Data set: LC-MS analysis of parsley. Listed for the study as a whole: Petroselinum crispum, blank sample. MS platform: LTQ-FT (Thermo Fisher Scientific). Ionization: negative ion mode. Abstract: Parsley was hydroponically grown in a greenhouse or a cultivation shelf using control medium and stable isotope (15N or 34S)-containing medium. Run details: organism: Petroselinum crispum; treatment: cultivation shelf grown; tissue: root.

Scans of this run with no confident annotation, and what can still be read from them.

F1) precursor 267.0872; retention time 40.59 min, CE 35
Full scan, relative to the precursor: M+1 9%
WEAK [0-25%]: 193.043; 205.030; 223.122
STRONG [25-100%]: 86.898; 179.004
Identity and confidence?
Tentative composition C13H15O6-. A better scan would help confirm this. Much of the strong signal is not assigned to this ion.

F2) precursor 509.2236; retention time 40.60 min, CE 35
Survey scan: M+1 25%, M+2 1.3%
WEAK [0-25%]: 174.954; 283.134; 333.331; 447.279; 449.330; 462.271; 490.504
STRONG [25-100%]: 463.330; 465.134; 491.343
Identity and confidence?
Tentative composition C22H37O13-. Another ion of the same compound would help confirm this. Much of the strong signal is not assigned to this ion.

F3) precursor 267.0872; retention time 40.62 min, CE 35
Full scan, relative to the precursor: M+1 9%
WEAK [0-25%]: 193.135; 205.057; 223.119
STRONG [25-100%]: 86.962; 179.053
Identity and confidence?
Tentative composition C13H15O6-. A better scan would help confirm this. Much of the strong signal is not assigned to this ion.

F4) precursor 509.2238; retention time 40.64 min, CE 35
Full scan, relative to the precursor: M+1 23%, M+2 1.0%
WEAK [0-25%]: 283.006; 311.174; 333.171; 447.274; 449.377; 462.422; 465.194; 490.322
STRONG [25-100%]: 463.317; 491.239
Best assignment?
Tentative composition C22H37O13-. Another ion of the same compound would help confirm this. Much of the strong signal is not assigned to this ion.

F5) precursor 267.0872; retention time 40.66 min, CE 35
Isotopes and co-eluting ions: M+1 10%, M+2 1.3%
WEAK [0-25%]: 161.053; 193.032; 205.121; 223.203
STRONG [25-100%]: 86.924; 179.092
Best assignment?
Tentative composition C13H15O6-. A better scan would help confirm this.

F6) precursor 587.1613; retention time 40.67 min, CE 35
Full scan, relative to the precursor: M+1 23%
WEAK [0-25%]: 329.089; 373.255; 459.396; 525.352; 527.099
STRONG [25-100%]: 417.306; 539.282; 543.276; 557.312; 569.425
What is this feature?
Tentative composition C25H31O16-. Much of the strong signal is not assigned to this ion.

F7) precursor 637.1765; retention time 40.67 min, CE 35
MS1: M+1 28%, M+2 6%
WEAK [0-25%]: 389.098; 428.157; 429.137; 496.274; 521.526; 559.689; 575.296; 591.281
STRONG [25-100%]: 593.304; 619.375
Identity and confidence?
Tentative composition C29H33O16-. Much of the strong signal is not assigned to this ion.

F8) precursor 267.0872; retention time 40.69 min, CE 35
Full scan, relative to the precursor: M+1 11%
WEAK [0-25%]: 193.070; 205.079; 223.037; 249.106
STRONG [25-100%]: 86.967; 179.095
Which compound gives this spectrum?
Tentative composition C13H15O6-. A better scan would help confirm this. Much of the strong signal is not assigned to this ion.
